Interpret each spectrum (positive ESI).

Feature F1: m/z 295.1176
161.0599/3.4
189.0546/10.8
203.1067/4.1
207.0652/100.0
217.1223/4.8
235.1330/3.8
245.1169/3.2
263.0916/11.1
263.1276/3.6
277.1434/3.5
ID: C15H19O6+; most likely C15H18O6 as [M+H]+. No structure assigned. Estimated probability 0.83. Eluted at 433 s.
Peaks: 189.0546 C11H9O3+ loss of C4H10O3 | 203.1067 C13H15O2+ loss of C2H4O4 | 207.0652 C11H11O4+ loss of C4H8O2 | 217.1223 C14H17O2+ loss of CH2O4 | 263.0916 C14H15O5+ loss of CH4O

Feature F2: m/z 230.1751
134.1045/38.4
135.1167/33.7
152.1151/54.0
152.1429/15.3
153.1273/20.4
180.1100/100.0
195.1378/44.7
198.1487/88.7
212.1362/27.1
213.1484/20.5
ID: The ion is C12H24NO3+. Estimated probability 0.99. Eluted at 440 s.
Peaks: 135.1167 C10H15+ loss of C2H9NO3 | 152.1429 C10H18N+ loss of C2H6O3 | 153.1273 C10H17O+ loss of C2H7NO2 | 195.1378 C12H19O2+ loss of H2O + NH3 | 198.1487 C11H20NO2+ loss of CH4O | 213.1484 C12H21O3+ loss of NH3

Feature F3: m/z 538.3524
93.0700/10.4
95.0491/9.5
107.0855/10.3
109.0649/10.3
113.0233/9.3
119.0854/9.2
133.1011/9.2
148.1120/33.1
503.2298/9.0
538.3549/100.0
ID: Tentative formulas, best first: C33H48NO5+ 0.81. Assuming C33H48NO5+: assigned ions: 148.1120 C10H14N+, 133.1011 C10H13+, 119.0854 C9H11+, 113.0233 C5H5O3+, 109.0649 C7H9O+, 107.0855 C8H11+, 95.0491 C6H7O+, 93.0700 C7H9+. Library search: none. Eluted at 442 s.

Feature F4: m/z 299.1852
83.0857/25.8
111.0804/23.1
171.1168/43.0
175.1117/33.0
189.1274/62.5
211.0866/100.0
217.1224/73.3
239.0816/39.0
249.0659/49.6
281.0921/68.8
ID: C16H27O5+; most likely C16H26O5 as [M+H]+. No structure assigned. Estimated probability 0.95. Eluted at 450 s.
Peaks: 83.0857 C6H11+ | 111.0804 C7H11O+ loss of C9H16O4 | 171.1168 C13H15+ loss of C3H12O5 | 189.1274 C13H17O+ loss of C3H10O4 | 217.1224 C14H17O2+ loss of C2H10O3

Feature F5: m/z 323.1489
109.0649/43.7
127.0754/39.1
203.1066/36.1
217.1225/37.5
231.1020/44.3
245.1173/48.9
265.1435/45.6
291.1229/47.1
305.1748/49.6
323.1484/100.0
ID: The ion is C17H23O6+. Estimated probability 0.97. Eluted at 451 s.
Peaks: 109.0649 C7H9O+ | 127.0754 C7H11O2+ loss of C10H12O4 | 203.1066 C13H15O2+ loss of C4H8O4 | 217.1225 C14H17O2+ loss of C3H6O4 | 231.1020 C14H15O3+ loss of C3H8O3 | 245.1173 C15H17O3+ loss of C2H6O3 | 265.1435 C15H21O4+ loss of C2H2O2 | 291.1229 C16H19O5+ loss of CH4O | 323.1484 precursor

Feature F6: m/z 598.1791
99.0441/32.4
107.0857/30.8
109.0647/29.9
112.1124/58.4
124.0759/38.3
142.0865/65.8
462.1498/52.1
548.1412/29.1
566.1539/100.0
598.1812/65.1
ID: Losses from the precursor: CH4O to 566.1539. Low-mass fragments fit 142.0865 C7H12NO2+, 124.0759 C7H10NO+, 112.1124 C7H14N+, 109.0647 C7H9O+, 107.0857 C8H11+, 99.0441 C5H7O2+. No formula scored well. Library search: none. Eluted at 462 s.

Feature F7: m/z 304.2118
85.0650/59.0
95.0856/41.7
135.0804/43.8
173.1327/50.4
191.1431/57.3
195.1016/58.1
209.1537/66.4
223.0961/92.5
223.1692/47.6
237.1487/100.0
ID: C15H30NO5+; most likely C15H26O5 as [M+NH4]+. No structure assigned. A better scan would help confirm this. Estimated probability 0.93. Eluted at 490 s.
Peaks: 85.0650 C5H9O+ | 95.0856 C7H11+ | 135.0804 C9H11O+ loss of C6H19NO4 | 173.1327 C13H17+ loss of C2H13NO5 | 191.1431 C13H19O+ loss of C2H11NO4 | 209.1537 C13H21O2+ loss of C2H9NO3 | 223.1692 C14H23O2+ loss of CH7NO3 | 237.1487 C14H21O3+ loss of CH9NO2

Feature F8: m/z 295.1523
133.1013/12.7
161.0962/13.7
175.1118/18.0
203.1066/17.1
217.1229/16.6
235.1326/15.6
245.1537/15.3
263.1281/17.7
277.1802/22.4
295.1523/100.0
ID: Best ion formula, uncertain: C14H24NaO5+. This ion alone may not settle the call. Estimated probability 0.78. Eluted at 496 s.
Peaks: 133.1013 C10H13+ loss of C4H11NaO5 | 161.0962 C11H13O+ loss of C3H11NaO4 | 175.1118 C12H15O+ loss of C2H9NaO4 | 203.1066 C13H15O2+ loss of CH9NaO3 | 217.1229 C14H17O2+ loss of H7NaO3 | 235.1326 C14H19O3+ loss of H5NaO2 | 295.1523 precursor

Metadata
Source given for the study: Ocean Environmental Samples
Mass spectrometer: Q Exactive
Study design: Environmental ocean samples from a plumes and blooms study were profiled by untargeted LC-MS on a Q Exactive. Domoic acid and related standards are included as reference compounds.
Method: Q Exactive LC-MS
Title: 220420 PlumesBlooms EnvMetabOrbi
Keywords: Ocean
